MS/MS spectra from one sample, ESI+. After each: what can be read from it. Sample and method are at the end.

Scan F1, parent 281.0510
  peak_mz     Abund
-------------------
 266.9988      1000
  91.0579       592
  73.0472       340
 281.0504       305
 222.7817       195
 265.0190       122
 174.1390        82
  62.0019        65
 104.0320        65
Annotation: Likely siloxane background ion. Elutes at 228 s.

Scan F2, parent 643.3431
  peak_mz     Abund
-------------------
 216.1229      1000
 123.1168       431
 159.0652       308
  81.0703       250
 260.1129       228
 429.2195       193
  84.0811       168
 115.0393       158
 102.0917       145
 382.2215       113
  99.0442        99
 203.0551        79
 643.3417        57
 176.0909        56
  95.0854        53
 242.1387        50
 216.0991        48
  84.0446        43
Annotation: By mass alone: 159.0652 C7H11O4+, 123.1168 C9H15+, 115.0393 C5H7O3+, 102.0917 C5H12NO+, 99.0442 C5H7O2+, 95.0854 C7H11+, 84.0811 C5H10N+, 81.0703 C6H9+. Often a marker: 84.0811 (lysine or pipecolate immonium); isomers are possible. Candidate ion formulas, none certain: C31H51N2O12+, score 0.34. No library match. Elutes at 229 s.

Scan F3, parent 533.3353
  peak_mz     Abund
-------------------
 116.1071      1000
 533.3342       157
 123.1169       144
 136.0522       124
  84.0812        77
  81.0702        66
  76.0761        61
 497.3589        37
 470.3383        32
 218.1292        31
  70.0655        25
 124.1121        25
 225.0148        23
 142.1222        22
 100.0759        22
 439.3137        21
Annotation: By mass alone: 123.1169 C9H15+, 116.1071 C6H14NO+, 84.0812 C5H10N+, 81.0702 C6H9+, 76.0761 C3H10NO+. No formula scored well. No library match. Elutes at 230 s.

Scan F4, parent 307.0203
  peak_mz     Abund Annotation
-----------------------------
 219.9884      1000 C10H6NOS2+ loss of C3H5NO2
 307.0203       843 C13H11N2O3S2+ precursor
 261.0147       780 C12H9N2OS2+ loss of CH2O2
 203.0272       575 C10H7N2OS+
  58.9957       167  C2H3S+
  86.9902       157 C3H3OS+
 141.9778        92 C5H4NS2+
 229.0427        87 C12H9N2OS+ loss of CH2O2S
 105.0006        48 C3H5O2S+
 225.0101        41
 219.9630        33
 263.0303        33
 127.0639        23
  70.9452        22
Annotation: [M+H]+ of C13H10N2O3S2; best candidate, uncertain: O=C(O)C1CSC(c2csc(-c3ccccc3O)n2)=N1. Elutes at 231 s.
Chance of each structure for C13H10N2O3S2 [M+H]+: O=C(O)C1CSC(c2csc(-c3ccccc3O)n2)=N1: 54%; C=COc1ccc2nc(C3=NC(C(=O)O)CS3)sc2c1: 6%; O=C(O)C1CSC(C=Cc2nc3ccc(O)cc3s2)=N1: 3%; none of these: 37%

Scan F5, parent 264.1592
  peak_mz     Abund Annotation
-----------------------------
 120.0808      1000 C8H10N+
 166.0861       401 C9H12NO2+ loss of C6H10O
  71.0861       112  C5H11+
  99.0807        57 C6H11O+
Annotation: Tentatively 2-(4-methylpentanoylamino)-3-phenylpropanoic acid, CC(C)CCC(=O)NC(Cc1ccccc1)C(=O)O or a related isomer (C15H21NO3, [M+H]+). Elutes at 232 s.
Chance of each structure for C15H21NO3 [M+H]+: Phe-C6:0, CCCCCC(=O)NC(Cc1ccccc1)C(=O)O: 10%; 2-(4-methylpentanoylamino)-3-phenylpropanoic acid, CC(C)CCC(=O)NC(Cc1ccccc1)C(=O)O: 7%; none of these: 83%

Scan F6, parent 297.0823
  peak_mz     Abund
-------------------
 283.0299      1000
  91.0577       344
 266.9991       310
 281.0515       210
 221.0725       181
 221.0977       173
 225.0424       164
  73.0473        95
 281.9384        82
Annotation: Probably not a sample metabolite as such: iron adduct ion, FeC10H25O4S+. Elutes at 232 s.

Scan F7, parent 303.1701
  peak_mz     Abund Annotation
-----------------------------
 188.0703      1000 C11H10NO2+
 159.0916       473 C10H11N2+
 146.0598       246 C9H8NO+
 205.0971       193 C11H13N2O2+ loss of C6H10O
  71.0859       109  C5H11+
 130.0656        73  C9H8N+
  99.0807        72 C6H11O+
 257.1662        68 C16H21N2O+ loss of CH2O2
 225.0183        62
 286.8275        52
 170.0603        48 C11H8NO+
 158.8600        44
Annotation: C17H23N2O3+; most likely C17H22N2O3 as [M+H]+. No structure assigned. Likely class: Carboxylic acids and derivatives. Elutes at 232 s.
Chance of each structure for C17H22N2O3 [M+H]+: 2-(hexanoylamino)-3-(1H-indol-3-yl)propanoic acid, CCCCCC(=O)NC(Cc1c[nH]c2ccccc12)C(=O)O (in silico): 9%; 3-(1H-indol-3-yl)-2-(3-methylpentanoylamino)propanoic acid, CCC(C)CC(=O)NC(Cc1c[nH]c2ccccc12)C(=O)O: 8%; CC(C)C(C)C(=O)NC(Cc1c[nH]c2ccccc12)C(=O)O: 7%; none of these: 76%

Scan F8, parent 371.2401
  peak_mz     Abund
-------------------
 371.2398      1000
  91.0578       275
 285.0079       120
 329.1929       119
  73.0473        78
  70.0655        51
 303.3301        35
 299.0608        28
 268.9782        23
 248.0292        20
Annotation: Probably not a sample metabolite as such: calcium adduct ion, CaC18H39N2OS+. Elutes at 233 s.

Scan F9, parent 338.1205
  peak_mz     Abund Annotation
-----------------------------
 155.0313      1000 C5H8NaO4+
 291.1201       580
  95.0857       303  C7H11+
  79.0545       197   C6H7+
 119.0853       183  C9H11+
 109.1011       157  C8H13+
  59.0497       155  C3H7O+
 293.0988       128
  93.0701        96   C7H9+
 338.1180        81 C14H21NNaO7+ precursor
 137.0957        79 C9H13O+
 224.2321        72
 119.0465        69 C6H8NaO+
  50.0358        50
  67.0547        50   C5H7+
  92.1003        44
 108.9768        43   CHO6+
  50.0330        39
Annotation: C14H21NNaO7+; most likely C14H21NO7 as [M+Na]+. No structure assigned. Elutes at 234 s.

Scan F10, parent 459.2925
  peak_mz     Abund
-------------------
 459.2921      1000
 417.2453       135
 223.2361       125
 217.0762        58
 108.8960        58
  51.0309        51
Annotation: Best ion formula, uncertain: C22H44NaO8+. Elutes at 237 s.

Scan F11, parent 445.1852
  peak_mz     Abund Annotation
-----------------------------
 119.0857      1000  C9H11+
  91.0575       144
 149.0601       124 C9H9O2+
  69.0340        82  C4H5O+
 359.0279        82
 133.0641        79  C9H9O+
 167.0558        78 C5H11O6+
 225.0157        73
Annotation: Best ion formula, uncertain: C24H29O8+. Elutes at 239 s.

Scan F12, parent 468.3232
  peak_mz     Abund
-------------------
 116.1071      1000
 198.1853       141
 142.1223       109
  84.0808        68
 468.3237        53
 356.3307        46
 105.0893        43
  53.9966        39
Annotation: By mass alone: 116.1071 C6H14NO+, 84.0808 C5H10N+. Candidate ion formulas, none certain: C26H47NO4P+, score 0.33. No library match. Elutes at 241 s.

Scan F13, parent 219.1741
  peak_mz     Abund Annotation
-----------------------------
 219.1741      1000 C15H23O+ precursor
 203.1430       210 C14H19O+ loss of CH4
 141.0006       168
  95.0494       117  C6H7O+
  53.0391        72   C4H5+
 119.0856        40  C9H11+
 159.1168        34 C12H15+ loss of C3H8O
  57.0704        32   C4H9+
 161.1321        31 C12H17+ loss of C3H6O
 105.0450        30
Annotation: C15H23O+; most likely C15H22O as [M+H]+. No structure assigned. Elutes at 245 s.

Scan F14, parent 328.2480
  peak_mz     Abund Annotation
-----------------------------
  74.0969      1000 C4H12N+
  57.0705       142   C4H9+
 303.3164        47
 200.1138        39
  70.9182        39
 102.0347        38
Annotation: Best ion formula, uncertain: C18H34NO4+. Elutes at 247 s.

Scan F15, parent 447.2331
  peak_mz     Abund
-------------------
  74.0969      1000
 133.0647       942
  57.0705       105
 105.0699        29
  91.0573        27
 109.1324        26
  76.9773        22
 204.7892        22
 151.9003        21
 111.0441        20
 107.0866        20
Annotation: Candidate ion formulas, none certain: C20H35N2O9+, score 0.59. Under C20H35N2O9+: fragments: 133.0647 C9H9O+, 74.0969 C4H12N+, 57.0705 C4H9+. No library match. Elutes at 247 s.

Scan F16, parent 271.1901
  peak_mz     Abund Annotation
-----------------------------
  57.0341      1000  C3H5O+
 117.0547       799 C5H9O3+
  95.0858       293  C7H11+
  81.0704       232   C6H9+
  61.0288       207 C2H5O2+
 225.0116        82
  67.0545        67   C5H7+
  69.0702        56   C5H9+
Annotation: C15H27O4+; most likely C15H26O4 as [M+H]+. No structure assigned. Elutes at 248 s.

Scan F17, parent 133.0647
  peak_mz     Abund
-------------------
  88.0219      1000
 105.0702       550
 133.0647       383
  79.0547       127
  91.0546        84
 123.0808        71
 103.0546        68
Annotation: Ion formula C9H9O+; adduct and structure open. Elutes at 249 s.

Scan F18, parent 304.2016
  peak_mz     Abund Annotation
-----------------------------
 304.2014      1000 C17H26N3O2+ precursor
 248.1388       891 C13H18N3O2+ loss of C4H8
 275.1628       119 C15H21N3O2+•
 218.0917        59
 219.1003        57
 208.1451        42 C11H18N3O+ loss of C6H8O
 248.1685        30
 276.2024        26
 228.7851        24
 259.3052        23
  90.1165        23
  64.9112        22
  55.9681        22
 248.1157        18
Annotation: C17H26N3O2+; most likely C17H25N3O2 as [M+H]+. No structure assigned. Elutes at 249 s.

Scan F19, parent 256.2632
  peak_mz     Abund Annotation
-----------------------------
 256.2630      1000 C16H34NO+ precursor
  88.0760       167 C4H10NO+
  57.0705       130   C4H9+
 196.1695       108
 225.0192        71
  83.0861        47  C6H11+
  69.0706        47   C5H9+
 196.1425        44
 116.1065        40 C6H14NO+
 102.0913        39 C5H12NO+
  71.0858        37  C5H11+
 144.0974        37
 112.1270        36
  74.0968        36 C4H12N+
 223.7439        35
 179.8273        32
Annotation: C16H34NO+; most likely C16H33NO as [M+H]+. No structure assigned. Elutes at 250 s.

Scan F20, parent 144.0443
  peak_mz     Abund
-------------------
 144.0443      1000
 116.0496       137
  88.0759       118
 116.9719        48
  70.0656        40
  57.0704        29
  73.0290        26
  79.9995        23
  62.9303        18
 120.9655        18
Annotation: Ion formula C9H6NO+; adduct and structure open. Elutes at 252 s.

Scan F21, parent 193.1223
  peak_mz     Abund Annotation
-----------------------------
 193.1221      1000 C12H17O2+ precursor
 137.0597       426 C8H9O2+ loss of C4H8
  57.0706       398   C4H9+
  69.0704        77   C5H9+
  71.9658        53
  79.9144        50
Annotation: C12H17O2+; most likely C12H16O2 as [M+H]+. No structure assigned. Elutes at 253 s.

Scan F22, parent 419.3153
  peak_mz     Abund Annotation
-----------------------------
  71.0861      1000  C5H11+
 149.0232       826 C8H5O3+
  85.1016       415  C6H13+
  57.0705       403   C4H9+
 303.3439        96
 377.1169        62
 353.7899        60
 151.0345        60
Annotation: C26H43O4+; most likely C26H42O4 as [M+H]+. No structure assigned. Likely class: Benzene and substituted derivatives. Elutes at 253 s.
Chance of each structure for C26H42O4 [M+H]+: Diisononyl phthalate, CC(C)CCCCCCOC(=O)c1ccccc1C(=O)OCCCCCCC(C)C: 30%; Bis(3,5,5-trimethylhexyl) phthalate, CC(CCOC(=O)c1ccccc1C(=O)OCCC(C)CC(C)(C)C)CC(C)(C)C: 5%; bis(2,4-dimethylheptyl) benzene-1,2-dicarboxylate, CCCC(C)CC(C)COC(=O)c1ccccc1C(=O)OCC(C)CC(C)CCC: 3%; none of these: 62%

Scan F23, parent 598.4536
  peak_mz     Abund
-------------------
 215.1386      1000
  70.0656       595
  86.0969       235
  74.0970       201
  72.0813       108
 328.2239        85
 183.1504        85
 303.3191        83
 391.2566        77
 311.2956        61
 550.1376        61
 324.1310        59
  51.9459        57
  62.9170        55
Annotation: By mass alone: 86.0969 C5H12N+, 74.0970 C4H12N+, 72.0813 C4H10N+, 70.0656 C4H8N+. Often a marker: 86.0969 (leucine or isoleucine immonium), 70.0656 (proline immonium); isomers are possible. No formula scored well. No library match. Elutes at 254 s.

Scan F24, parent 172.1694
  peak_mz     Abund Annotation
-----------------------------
 172.1692      1000 C10H22NO+ precursor
  88.0761       279 C4H10NO+ (*CCCC(N)=O)
 102.0916       137 C5H12NO+ (*CCCCC(N)=O)
  57.0705        94 C4H9+ (*CCCC)
  74.0605        81 C3H8NO+ loss of C7H14
  72.0449        40 C3H6NO+
  89.0711        40
  71.0859        34 C5H11+ (*CCCCC)
 116.1070        32 C6H14NO+ (*CCCCCC(N)=O)
 148.9765        27
  69.0704        23   C5H9+
  90.0745        20
  73.0480        19
  85.1015        14 C6H13+ (*CCCCCC)
  71.0496        14  C4H7O+
  83.0859        12 C6H11+ loss of C4H11NO
  95.0855        11 C7H11+ loss of C3H11NO
  55.0548        11
Annotation: [M+H]+ of C10H21NO, probably Decanamide, CCCCCCCCCC(N)=O. Likely class: Fatty Acyls. Elutes at 259 s.
Chance of each structure for C10H21NO [M+H]+: Decanamide, CCCCCCCCCC(N)=O: 72%; none of these: 28%

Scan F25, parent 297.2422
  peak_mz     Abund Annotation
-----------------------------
 283.0295      1000
 133.0646       785  C9H9O+
  57.0706       770   C4H9+
  81.0703       673   C6H9+
  95.0859       533  C7H11+
  67.0547       407   C5H7+
  69.0705       388   C5H9+
 121.1009       345  C9H13+
 109.1012       341  C8H13+
 279.2298       323
  93.0700       301   C7H9+
  91.0573       290
 266.9982       253
 135.1163       248 C10H15+
 113.0960       244 C7H13O+
 139.1115       214 C9H15O+
  85.1016       196  C6H13+
 123.1169       195  C9H15+
Annotation: Ion formula C18H33O3+; adduct and structure open. Elutes at 264 s.

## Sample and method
Listed for the study as a whole: Pseudomonas fluorescens CHA0, Pseudomonas donghuensis, Pseudomonas chlororaphis
MS platform: Q Exactive HF
Preparation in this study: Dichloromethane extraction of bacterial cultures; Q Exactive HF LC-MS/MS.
Extract: dichloromethane
Title: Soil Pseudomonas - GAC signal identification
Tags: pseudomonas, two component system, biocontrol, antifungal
